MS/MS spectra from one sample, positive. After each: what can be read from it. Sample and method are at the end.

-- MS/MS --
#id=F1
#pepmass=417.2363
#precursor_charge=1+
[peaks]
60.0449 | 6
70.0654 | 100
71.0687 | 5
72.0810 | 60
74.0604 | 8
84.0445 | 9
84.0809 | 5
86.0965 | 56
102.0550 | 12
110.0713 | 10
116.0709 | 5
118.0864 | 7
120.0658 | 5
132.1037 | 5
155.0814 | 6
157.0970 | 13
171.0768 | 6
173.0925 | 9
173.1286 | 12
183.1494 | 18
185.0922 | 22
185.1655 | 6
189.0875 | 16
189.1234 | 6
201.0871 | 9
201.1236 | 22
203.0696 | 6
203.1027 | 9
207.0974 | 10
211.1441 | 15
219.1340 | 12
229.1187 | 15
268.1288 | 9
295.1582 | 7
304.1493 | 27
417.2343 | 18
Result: Ion formula probably C18H33N4O7+. This scan alone may not settle the call. Eluted at 1.2 min.
Assigned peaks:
m/z 60.0449 C2H6NO+
m/z 70.0654 C4H8N+
m/z 72.0810 C4H10N+
m/z 74.0604 C3H8NO+
m/z 84.0445 C4H6NO+
m/z 84.0809 C5H10N+
m/z 86.0965 C5H12N+
m/z 102.0550 C4H8NO2+
m/z 110.0713 C5H8N3+
m/z 116.0709 C5H10NO2+
m/z 118.0864 C5H12NO2+
m/z 120.0658 C4H10NO3+
m/z 155.0814 C7H11N2O2+
m/z 157.0970 C7H13N2O2+
m/z 171.0768 C7H11N2O3+
m/z 173.0925 C7H13N2O3+
m/z 173.1286 C8H17N2O2+
m/z 183.1494 C10H19N2O+
m/z 185.0922 C8H13N2O3+
m/z 185.1655 C10H21N2O+
m/z 189.0875 C7H13N2O4+
m/z 189.1234 C8H17N2O3+
m/z 201.0871 C8H13N2O4+
m/z 201.1236 C9H17N2O3+
m/z 203.0696 C12H11O3+
m/z 203.1027 C8H15N2O4+
m/z 207.0974 C7H15N2O5+
m/z 211.1441 C11H19N2O2+
m/z 219.1340 C9H19N2O4+
m/z 229.1187 C10H17N2O4+
m/z 268.1288 C12H18N3O4+
m/z 304.1493 C12H22N3O6+
m/z 417.2343 C18H33N4O7+ (precursor)

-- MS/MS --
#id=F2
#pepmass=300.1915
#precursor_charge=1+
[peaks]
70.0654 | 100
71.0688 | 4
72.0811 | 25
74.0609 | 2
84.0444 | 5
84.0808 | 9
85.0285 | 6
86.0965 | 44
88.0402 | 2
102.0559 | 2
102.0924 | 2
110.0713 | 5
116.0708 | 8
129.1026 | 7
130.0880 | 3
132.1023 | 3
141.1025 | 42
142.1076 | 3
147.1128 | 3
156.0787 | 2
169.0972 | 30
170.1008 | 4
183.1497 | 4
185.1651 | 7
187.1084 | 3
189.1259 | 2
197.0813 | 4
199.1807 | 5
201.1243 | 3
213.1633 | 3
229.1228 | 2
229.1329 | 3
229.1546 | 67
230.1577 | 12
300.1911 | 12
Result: Tentatively Ala-Pro-Ile, CCC(C)C(NC(=O)C1CCCN1C(=O)C(C)N)C(=O)O or a related isomer (C14H25N3O4, [M+H]+). Class: Carboxylic acids and derivatives. Eluted at 1.2 min.
Candidates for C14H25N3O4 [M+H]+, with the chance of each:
Ala-Pro-Ile, CCC(C)C(NC(=O)C1CCCN1C(=O)C(C)N)C(=O)O 11%
Ala-Pro-Leu, CC(C)CC(NC(=O)C1CCCN1C(=O)C(C)N)C(=O)O 5%
something else 84%
Assigned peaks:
m/z 70.0654 C4H8N+
m/z 72.0811 C4H10N+
m/z 84.0444 C4H6NO+
m/z 84.0808 C5H10N+
m/z 85.0285 C4H5O2+
m/z 86.0965 C5H12N+
m/z 110.0713 C5H8N3+
m/z 116.0708 C5H10NO2+
m/z 129.1026 C6H13N2O+
m/z 141.1025 C7H13N2O+
m/z 169.0972 C8H13N2O2+
m/z 185.1651 C10H21N2O+
m/z 197.0813 C10H13O4+
m/z 199.1807 C11H23N2O+
m/z 229.1546 C11H21N2O3+ loss of C3H5NO
m/z 300.1911 C14H26N3O4+ (precursor)

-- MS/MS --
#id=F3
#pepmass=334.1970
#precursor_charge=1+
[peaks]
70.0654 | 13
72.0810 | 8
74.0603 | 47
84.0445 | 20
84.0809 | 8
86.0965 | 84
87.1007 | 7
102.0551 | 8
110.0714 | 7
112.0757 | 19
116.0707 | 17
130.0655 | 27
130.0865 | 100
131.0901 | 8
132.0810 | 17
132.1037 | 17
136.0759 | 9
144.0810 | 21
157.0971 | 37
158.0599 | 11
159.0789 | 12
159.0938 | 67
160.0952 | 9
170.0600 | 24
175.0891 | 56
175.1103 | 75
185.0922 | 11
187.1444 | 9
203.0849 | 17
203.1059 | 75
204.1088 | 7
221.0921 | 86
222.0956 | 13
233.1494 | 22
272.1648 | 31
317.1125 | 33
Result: Tentatively Thr-Thr-Leu, CC(C)CC(NC(=O)C(NC(=O)C(N)C(C)O)C(C)O)C(=O)O or a related isomer (C14H27N3O6, [M+H]+). Eluted at 1.2 min.
Candidates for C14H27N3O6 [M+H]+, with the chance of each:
Thr-Thr-Leu, CC(C)CC(NC(=O)C(NC(=O)C(N)C(C)O)C(C)O)C(=O)O 19%
Thr-Thr-Ile, CCC(C)C(NC(=O)C(NC(=O)C(N)C(C)O)C(C)O)C(=O)O 7%
something else 74%
Assigned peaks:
m/z 70.0654 C4H8N+
m/z 72.0810 C4H10N+
m/z 74.0603 C3H8NO+
m/z 84.0445 C4H6NO+
m/z 84.0809 C5H10N+
m/z 86.0965 C5H12N+
m/z 102.0551 C4H8NO2+
m/z 110.0714 C5H8N3+
m/z 112.0757 C6H10NO+
m/z 116.0707 C5H10NO2+
m/z 130.0655 C9H8N+
m/z 130.0865 C6H12NO2+
m/z 132.0810 C9H10N+
m/z 136.0759 C8H10NO+
m/z 144.0810 C10H10N+
m/z 157.0971 C7H13N2O2+
m/z 158.0599 C10H8NO+
m/z 159.0789 C9H9N3+•
m/z 170.0600 C11H8NO+
m/z 175.1103 C10H13N3+•
m/z 185.0922 C8H13N2O3+
m/z 187.1444 C9H19N2O2+
m/z 203.1059 C13H15O2+
m/z 221.0921 C11H13N2O3+
m/z 233.1494 C10H21N2O4+

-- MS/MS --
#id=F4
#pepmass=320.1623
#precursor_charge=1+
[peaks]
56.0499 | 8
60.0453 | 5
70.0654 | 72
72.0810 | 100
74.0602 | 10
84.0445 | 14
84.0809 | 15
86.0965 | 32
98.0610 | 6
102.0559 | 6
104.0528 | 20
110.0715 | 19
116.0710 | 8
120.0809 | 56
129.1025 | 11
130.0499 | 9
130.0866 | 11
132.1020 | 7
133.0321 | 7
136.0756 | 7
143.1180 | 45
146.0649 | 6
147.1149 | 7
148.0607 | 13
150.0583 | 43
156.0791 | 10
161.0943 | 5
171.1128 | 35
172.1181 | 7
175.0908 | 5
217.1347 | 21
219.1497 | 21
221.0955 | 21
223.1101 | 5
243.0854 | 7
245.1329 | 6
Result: Ion formula probably C16H22N3O4+. The call may need more than this one scan. Eluted at 1.2 min.
Candidates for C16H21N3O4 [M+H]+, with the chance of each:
Pro-Gly-Phe, O=C(CNC(=O)C1CCCN1)NC(Cc1ccccc1)C(=O)O 28%
something else 72%
Assigned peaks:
m/z 56.0499 C3H6N+
m/z 60.0453 C2H6NO+
m/z 70.0654 C4H8N+
m/z 72.0810 C4H10N+
m/z 74.0602 C3H8NO+
m/z 84.0445 C4H6NO+
m/z 84.0809 C5H10N+
m/z 86.0965 C5H12N+
m/z 98.0610 C5H8NO+
m/z 102.0559 C4H8NO2+
m/z 110.0715 C5H8N3+
m/z 116.0710 C5H10NO2+
m/z 120.0809 C8H10N+
m/z 129.1025 C6H13N2O+
m/z 130.0499 C5H8NO3+
m/z 130.0866 C6H12NO2+
m/z 132.1020 C6H14NO2+
m/z 136.0756 C8H10NO+
m/z 143.1180 C7H15N2O+
m/z 148.0607 C5H10NO4+
m/z 171.1128 C8H15N2O2+
m/z 217.1347 C13H17N2O+
m/z 219.1497 C13H19N2O+
m/z 221.0955 C14H11N3+•

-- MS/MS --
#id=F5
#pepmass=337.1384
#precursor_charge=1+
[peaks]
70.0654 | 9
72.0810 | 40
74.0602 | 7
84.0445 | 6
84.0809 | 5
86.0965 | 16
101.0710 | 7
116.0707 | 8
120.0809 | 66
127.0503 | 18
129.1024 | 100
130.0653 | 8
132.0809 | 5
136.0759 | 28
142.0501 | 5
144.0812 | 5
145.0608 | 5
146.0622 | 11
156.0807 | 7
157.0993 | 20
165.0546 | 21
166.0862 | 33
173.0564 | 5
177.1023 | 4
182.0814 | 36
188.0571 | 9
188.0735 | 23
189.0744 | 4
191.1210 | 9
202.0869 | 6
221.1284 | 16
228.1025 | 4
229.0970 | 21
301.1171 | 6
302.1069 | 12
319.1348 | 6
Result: C16H21N2O6+; most likely C16H20N2O6 as [M+H]+. No structure assigned. This scan alone may not settle the call. Eluted at 1.2 min.
Candidates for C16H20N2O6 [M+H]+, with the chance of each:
NC(Cc1cn(C2OCC(O)C(O)C2O)c2ccccc12)C(=O)O 7%
NC(Cc1c(C2OCC(O)C(O)C2O)[nH]c2ccccc12)C(=O)O 6%
NC(Cc1cn(C2OC(CO)C(O)C2O)c2ccccc12)C(=O)O (in silico) 4%
O=C(O)C1Cc2c([nH]c3ccccc23)C(C(O)C(O)C(O)CO)N1 4%
something else 79%
Assigned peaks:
m/z 70.0654 C4H8N+
m/z 72.0810 C4H10N+
m/z 74.0602 C3H8NO+
m/z 84.0445 C4H6NO+
m/z 84.0809 C5H10N+
m/z 86.0965 C5H12N+
m/z 101.0710 C4H9N2O+
m/z 116.0707 C5H10NO2+
m/z 120.0809 C8H10N+
m/z 127.0503 C5H7N2O2+
m/z 129.1024 C6H13N2O+
m/z 130.0653 C9H8N+
m/z 132.0809 C9H10N+
m/z 136.0759 C8H10NO+
m/z 142.0501 C6H8NO3+
m/z 144.0812 C10H10N+
m/z 145.0608 C5H9N2O3+
m/z 156.0807 C11H10N+
m/z 165.0546 C9H9O3+
m/z 166.0862 C9H12NO2+
m/z 173.0564 C6H9N2O4+
m/z 182.0814 C9H12NO3+
m/z 202.0869 C12H12NO2+
m/z 221.1284 C12H17N2O2+
m/z 229.0970 C13H13N2O2+
m/z 301.1171 C16H17N2O4+ loss of 2 H2O

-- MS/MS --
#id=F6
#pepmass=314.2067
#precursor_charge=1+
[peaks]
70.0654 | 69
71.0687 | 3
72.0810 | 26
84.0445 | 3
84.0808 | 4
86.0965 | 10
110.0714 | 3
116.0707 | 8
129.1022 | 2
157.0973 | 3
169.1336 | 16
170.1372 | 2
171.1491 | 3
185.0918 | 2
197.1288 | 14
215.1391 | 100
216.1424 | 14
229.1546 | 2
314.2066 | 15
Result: Tentatively Val-Pro-Val, CC(C)C(N)C(=O)N1CCCC1C(=O)NC(C(=O)O)C(C)C or a related isomer (C15H27N3O4, [M+H]+). Eluted at 1.3 min.
Candidates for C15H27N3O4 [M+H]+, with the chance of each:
Val-Pro-Val, CC(C)C(N)C(=O)N1CCCC1C(=O)NC(C(=O)O)C(C)C 56%
something else 44%
Assigned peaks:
m/z 70.0654 C4H8N+
m/z 72.0810 C4H10N+
m/z 86.0965 C5H12N+
m/z 116.0707 C5H10NO2+
m/z 169.1336 C9H17N2O+
m/z 197.1288 C10H17N2O2+
m/z 215.1391 C10H19N2O3+ loss of C5H9NO
m/z 314.2066 C15H28N3O4+ (precursor)

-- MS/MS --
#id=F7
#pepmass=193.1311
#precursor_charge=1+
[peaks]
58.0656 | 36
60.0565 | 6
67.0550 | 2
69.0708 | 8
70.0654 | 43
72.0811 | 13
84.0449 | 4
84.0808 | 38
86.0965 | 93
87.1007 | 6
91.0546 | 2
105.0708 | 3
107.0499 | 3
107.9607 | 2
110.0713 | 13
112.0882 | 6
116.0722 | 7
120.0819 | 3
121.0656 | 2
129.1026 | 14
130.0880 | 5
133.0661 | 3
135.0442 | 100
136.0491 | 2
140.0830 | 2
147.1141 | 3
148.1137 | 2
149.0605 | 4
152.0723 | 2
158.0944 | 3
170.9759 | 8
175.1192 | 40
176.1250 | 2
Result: Ion formula probably C9H18N2NaO+. This ion alone may not settle the call. Eluted at 1.3 min.
Assigned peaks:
m/z 58.0656 C3H8N+
m/z 69.0708 C5H9+
m/z 70.0654 C4H8N+
m/z 72.0811 C4H10N+
m/z 84.0449 C4H6NO+
m/z 84.0808 C5H10N+
m/z 86.0965 C5H12N+
m/z 129.1026 C6H13N2O+ loss of C3H5Na

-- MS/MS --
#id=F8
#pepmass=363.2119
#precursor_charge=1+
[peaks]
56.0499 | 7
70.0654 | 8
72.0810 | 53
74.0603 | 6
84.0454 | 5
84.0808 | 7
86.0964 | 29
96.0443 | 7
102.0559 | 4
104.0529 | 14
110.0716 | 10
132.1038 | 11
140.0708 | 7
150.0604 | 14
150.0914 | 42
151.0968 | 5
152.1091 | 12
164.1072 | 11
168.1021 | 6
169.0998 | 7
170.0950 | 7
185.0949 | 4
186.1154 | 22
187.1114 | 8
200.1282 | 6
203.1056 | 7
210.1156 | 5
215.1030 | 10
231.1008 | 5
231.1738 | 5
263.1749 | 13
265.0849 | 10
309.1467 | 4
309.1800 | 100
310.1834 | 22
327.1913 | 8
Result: C16H31N2O7+; most likely C16H30N2O7 as [M+H]+. No structure assigned. Eluted at 1.3 min.
Assigned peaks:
m/z 56.0499 C3H6N+
m/z 70.0654 C4H8N+
m/z 72.0810 C4H10N+
m/z 74.0603 C3H8NO+
m/z 84.0454 C4H6NO+
m/z 84.0808 C5H10N+
m/z 86.0964 C5H12N+
m/z 96.0443 C5H6NO+
m/z 102.0559 C4H8NO2+
m/z 140.0708 C7H10NO2+
m/z 150.0914 C9H12NO+
m/z 164.1072 C10H14NO+
m/z 168.1021 C9H14NO2+
m/z 185.0949 C13H13O+
m/z 186.1154 C12H14N2+•
m/z 187.1114 C13H15O+
m/z 200.1282 C10H18NO3+
m/z 203.1056 C13H15O2+
m/z 215.1030 C9H15N2O4+
m/z 231.1008 C14H15O3+
m/z 263.1749 C15H23N2O2+
m/z 309.1800 C16H25N2O4+ loss of 3 H2O
m/z 327.1913 C16H27N2O5+ loss of 2 H2O

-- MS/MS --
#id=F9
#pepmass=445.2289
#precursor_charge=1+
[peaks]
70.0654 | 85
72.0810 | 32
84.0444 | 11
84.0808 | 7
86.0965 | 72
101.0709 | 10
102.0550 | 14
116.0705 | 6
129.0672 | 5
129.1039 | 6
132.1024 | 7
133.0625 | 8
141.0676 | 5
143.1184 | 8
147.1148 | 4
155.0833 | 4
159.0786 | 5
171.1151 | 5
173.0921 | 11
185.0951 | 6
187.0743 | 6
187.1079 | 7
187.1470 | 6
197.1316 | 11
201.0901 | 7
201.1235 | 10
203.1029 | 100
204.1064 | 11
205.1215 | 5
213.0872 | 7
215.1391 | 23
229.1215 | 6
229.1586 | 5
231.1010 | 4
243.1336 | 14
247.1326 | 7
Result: C19H33N4O8+; most likely C19H32N4O8 as [M+H]+. No structure assigned. Eluted at 1.3 min.
Assigned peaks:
m/z 70.0654 C4H8N+
m/z 72.0810 C4H10N+
m/z 84.0444 C4H6NO+
m/z 84.0808 C5H10N+
m/z 86.0965 C5H12N+
m/z 101.0709 C4H9N2O+
m/z 102.0550 C4H8NO2+
m/z 116.0705 C5H10NO2+
m/z 132.1024 C6H14NO2+
m/z 143.1184 C7H15N2O+
m/z 173.0921 C7H13N2O3+
m/z 187.1079 C8H15N2O3+
m/z 187.1470 C14H19+
m/z 197.1316 C15H17+
m/z 201.0901 C13H13O2+
m/z 201.1235 C9H17N2O3+
m/z 203.1029 C8H15N2O4+
m/z 205.1215 C13H17O2+
m/z 213.0872 C9H13N2O4+
m/z 215.1391 C10H19N2O3+
m/z 229.1215 C15H17O2+
m/z 229.1586 C16H21O+
m/z 231.1010 C14H15O3+
m/z 243.1336 C11H19N2O4+
m/z 247.1326 C15H19O3+

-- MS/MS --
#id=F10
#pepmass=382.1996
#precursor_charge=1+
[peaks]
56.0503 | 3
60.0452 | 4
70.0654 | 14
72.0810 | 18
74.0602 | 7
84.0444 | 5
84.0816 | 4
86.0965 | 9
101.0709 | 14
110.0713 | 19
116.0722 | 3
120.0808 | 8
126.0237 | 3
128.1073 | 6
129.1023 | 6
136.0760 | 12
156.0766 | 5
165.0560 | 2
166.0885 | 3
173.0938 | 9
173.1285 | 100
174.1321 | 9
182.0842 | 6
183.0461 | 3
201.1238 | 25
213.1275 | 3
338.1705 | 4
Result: Tentatively Thr-Val-Tyr, CC(C)C(NC(=O)C(N)C(C)O)C(=O)NC(Cc1ccc(O)cc1)C(=O)O or a related isomer (C18H27N3O6, [M+H]+). Eluted at 1.3 min.
Candidates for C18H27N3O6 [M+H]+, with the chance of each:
Thr-Val-Tyr, CC(C)C(NC(=O)C(N)C(C)O)C(=O)NC(Cc1ccc(O)cc1)C(=O)O 20%
Val-Thr-Tyr, CC(C)C(N)C(=O)NC(C(=O)NC(Cc1ccc(O)cc1)C(=O)O)C(C)O 5%
Ser-Ile-Tyr, CCC(C)C(NC(=O)C(N)CO)C(=O)NC(Cc1ccc(O)cc1)C(=O)O 5%
something else 70%
Assigned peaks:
m/z 70.0654 C4H8N+
m/z 72.0810 C4H10N+
m/z 74.0602 C3H8NO+
m/z 84.0444 C4H6NO+
m/z 86.0965 C5H12N+
m/z 101.0709 C4H9N2O+
m/z 110.0713 C5H8N3+
m/z 120.0808 C8H10N+
m/z 128.1073 C7H14NO+
m/z 129.1023 C6H13N2O+
m/z 136.0760 C8H10NO+
m/z 156.0766 C6H10N3O2+
m/z 173.1285 C8H17N2O2+
m/z 201.1238 C9H17N2O3+
m/z 338.1705 C16H24N3O5+ loss of C2H4O

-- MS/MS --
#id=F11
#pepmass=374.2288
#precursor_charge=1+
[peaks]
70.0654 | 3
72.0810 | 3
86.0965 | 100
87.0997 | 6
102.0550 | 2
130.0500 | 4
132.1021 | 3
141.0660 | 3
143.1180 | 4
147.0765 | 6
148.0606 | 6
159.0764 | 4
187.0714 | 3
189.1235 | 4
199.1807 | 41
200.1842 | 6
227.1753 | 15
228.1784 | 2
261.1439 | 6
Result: Tentatively Ile-Ile-Glu, CCC(C)C(N)C(=O)NC(C(=O)NC(CCC(=O)O)C(=O)O)C(C)CC or a related isomer (C17H31N3O6, [M+H]+). Eluted at 1.3 min.
Candidates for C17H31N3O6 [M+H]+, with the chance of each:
Ile-Ile-Glu, CCC(C)C(N)C(=O)NC(C(=O)NC(CCC(=O)O)C(=O)O)C(C)CC 16%
Leu-Leu-Glu, CC(C)CC(N)C(=O)NC(CC(C)C)C(=O)NC(CCC(=O)O)C(=O)O 10%
Ile-Leu-Glu, CCC(C)C(N)C(=O)NC(CC(C)C)C(=O)NC(CCC(=O)O)C(=O)O 7%
Leu-Ile-Glu, CCC(C)C(NC(=O)C(N)CC(C)C)C(=O)NC(CCC(=O)O)C(=O)O 5%
something else 62%
Assigned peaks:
m/z 86.0965 C5H12N+
m/z 130.0500 C5H8NO3+
m/z 147.0765 C5H11N2O3+
m/z 148.0606 C5H10NO4+
m/z 189.1235 C8H17N2O3+
m/z 199.1807 C11H23N2O+
m/z 227.1753 C12H23N2O2+
m/z 261.1439 C11H21N2O5+

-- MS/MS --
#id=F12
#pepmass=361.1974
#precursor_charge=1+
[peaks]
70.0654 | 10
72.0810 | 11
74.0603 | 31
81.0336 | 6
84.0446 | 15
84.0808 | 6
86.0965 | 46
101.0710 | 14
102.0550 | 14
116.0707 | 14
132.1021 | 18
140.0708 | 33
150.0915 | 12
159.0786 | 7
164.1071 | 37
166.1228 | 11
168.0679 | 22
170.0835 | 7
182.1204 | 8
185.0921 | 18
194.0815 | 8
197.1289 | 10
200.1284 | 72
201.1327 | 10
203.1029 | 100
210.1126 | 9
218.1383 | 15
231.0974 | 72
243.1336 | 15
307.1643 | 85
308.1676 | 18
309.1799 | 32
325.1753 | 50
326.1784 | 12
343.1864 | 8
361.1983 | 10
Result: C16H29N2O7+; most likely C16H28N2O7 as [M+H]+. No structure assigned. Eluted at 1.3 min.
Assigned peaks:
m/z 70.0654 C4H8N+
m/z 72.0810 C4H10N+
m/z 74.0603 C3H8NO+
m/z 81.0336 C5H5O+
m/z 84.0446 C4H6NO+
m/z 84.0808 C5H10N+
m/z 86.0965 C5H12N+
m/z 101.0710 C4H9N2O+
m/z 102.0550 C4H8NO2+
m/z 116.0707 C5H10NO2+
m/z 132.1021 C6H14NO2+
m/z 140.0708 C7H10NO2+
m/z 150.0915 C9H12NO+
m/z 164.1071 C10H14NO+
m/z 166.1228 C10H16NO+
m/z 168.0679 C11H8N2+•
m/z 185.0921 C8H13N2O3+
m/z 194.0815 C10H12NO3+
m/z 197.1289 C10H17N2O2+
m/z 200.1284 C10H18NO3+
m/z 203.1029 C8H15N2O4+
m/z 210.1126 C11H16NO3+
m/z 218.1383 C10H20NO4+
m/z 231.0974 C9H15N2O5+
m/z 243.1336 C11H19N2O4+
m/z 307.1643 C16H23N2O4+ loss of 3 H2O
m/z 325.1753 C16H25N2O5+ loss of 2 H2O
m/z 343.1864 C16H27N2O6+ loss of H2O
m/z 361.1983 C16H29N2O7+ (precursor)

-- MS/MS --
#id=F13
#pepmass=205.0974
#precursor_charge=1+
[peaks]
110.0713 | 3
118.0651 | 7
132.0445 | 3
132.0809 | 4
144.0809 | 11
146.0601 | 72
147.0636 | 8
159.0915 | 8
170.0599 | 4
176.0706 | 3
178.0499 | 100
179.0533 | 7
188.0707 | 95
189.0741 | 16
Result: [M+H]+ of C11H12N2O2, probably Tryptophan, NC(Cc1c[nH]c2ccccc12)C(=O)O. Class: Indoles and derivatives. Eluted at 1.3 min.
Candidates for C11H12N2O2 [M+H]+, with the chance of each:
Tryptophan, NC(Cc1c[nH]c2ccccc12)C(=O)O 88%
something else 12%
Assigned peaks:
m/z 118.0651 C8H8N+ from *c1c[nH]c2ccccc12
m/z 132.0809 C9H10N+ from *Cc1c[nH]c2ccccc12
m/z 144.0809 C10H10N+ loss of CH3NO2
m/z 146.0601 C9H8NO+ loss of C2H5NO
m/z 159.0915 C10H11N2+ tryptophan immonium
m/z 188.0707 C11H10NO2+ loss of NH3

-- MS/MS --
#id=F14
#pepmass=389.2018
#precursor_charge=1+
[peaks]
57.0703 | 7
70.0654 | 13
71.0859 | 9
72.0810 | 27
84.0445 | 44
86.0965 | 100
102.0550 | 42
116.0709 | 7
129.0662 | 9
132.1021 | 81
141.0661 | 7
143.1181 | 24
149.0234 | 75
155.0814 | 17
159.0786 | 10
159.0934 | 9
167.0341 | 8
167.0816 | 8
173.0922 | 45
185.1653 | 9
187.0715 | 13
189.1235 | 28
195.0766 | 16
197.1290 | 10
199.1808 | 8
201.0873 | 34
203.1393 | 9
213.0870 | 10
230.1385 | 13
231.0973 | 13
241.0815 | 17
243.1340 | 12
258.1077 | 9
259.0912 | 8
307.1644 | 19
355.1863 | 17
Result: C16H29N4O7+; most likely C16H28N4O7 as [M+H]+. No structure assigned. Eluted at 1.4 min.
Assigned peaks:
m/z 57.0703 C4H9+
m/z 70.0654 C4H8N+
m/z 71.0859 C5H11+
m/z 72.0810 C4H10N+
m/z 84.0445 C4H6NO+
m/z 86.0965 C5H12N+
m/z 102.0550 C4H8NO2+
m/z 116.0709 C5H10NO2+
m/z 129.0662 C5H9N2O2+
m/z 132.1021 C6H14NO2+
m/z 141.0661 C6H9N2O2+
m/z 143.1181 C7H15N2O+
m/z 149.0234 C8H5O3+
m/z 155.0814 C7H11N2O2+
m/z 167.0816 C8H11N2O2+
m/z 173.0922 C7H13N2O3+
m/z 185.1653 C10H21N2O+
m/z 187.0715 C7H11N2O4+
m/z 189.1235 C8H17N2O3+
m/z 195.0766 C9H11N2O3+
m/z 197.1290 C10H17N2O2+
m/z 199.1808 C11H23N2O+
m/z 201.0873 C8H13N2O4+
m/z 203.1393 C9H19N2O3+
m/z 213.0870 C9H13N2O4+
m/z 230.1385 C11H20NO4+
m/z 231.0973 C9H15N2O5+
m/z 241.0815 C10H13N2O5+
m/z 243.1340 C11H19N2O4+
m/z 258.1077 C10H16N3O5+
m/z 259.0912 C10H15N2O6+

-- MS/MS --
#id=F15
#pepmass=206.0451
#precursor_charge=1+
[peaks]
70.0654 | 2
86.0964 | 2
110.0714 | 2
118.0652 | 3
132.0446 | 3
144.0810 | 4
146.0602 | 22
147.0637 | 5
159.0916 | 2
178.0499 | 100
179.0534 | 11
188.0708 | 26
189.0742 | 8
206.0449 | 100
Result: [M+H]+ of C10H7NO4, probably xanthurenic acid, O=C(O)c1cc(O)c2cccc(O)c2n1. Class: Quinolines and derivatives. Eluted at 1.4 min.
Candidates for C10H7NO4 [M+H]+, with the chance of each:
xanthurenic acid, O=C(O)c1cc(O)c2cccc(O)c2n1 75%
something else 25%
Assigned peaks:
m/z 178.0499 C9H8NO3+ loss of CO
m/z 206.0449 C10H8NO4+ (precursor)

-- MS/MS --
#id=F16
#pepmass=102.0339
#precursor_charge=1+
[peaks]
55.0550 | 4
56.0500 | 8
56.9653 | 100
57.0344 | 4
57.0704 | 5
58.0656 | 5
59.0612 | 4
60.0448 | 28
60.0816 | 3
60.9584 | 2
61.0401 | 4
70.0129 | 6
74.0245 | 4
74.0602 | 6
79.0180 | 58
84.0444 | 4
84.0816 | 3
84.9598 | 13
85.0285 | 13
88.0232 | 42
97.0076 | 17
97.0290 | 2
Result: No formula scored well. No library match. Eluted at 1.4 min.

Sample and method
Source: Mus musculus
MS platform: Q-Exactive
Preparation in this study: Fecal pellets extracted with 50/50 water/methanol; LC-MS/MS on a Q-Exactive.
Latitude and longitude as deposited: 32.84 N, 117.26 W
Treatment: room air control
Medium: high-fat diet
Genotype: LDLR knockout
Time: collection 4
Material: feces
Dose: 4 weeks
Extract: 50/50 water/methanol
Setting: On counter
Cage: 12
Title: Mouse Fecal Metabolites
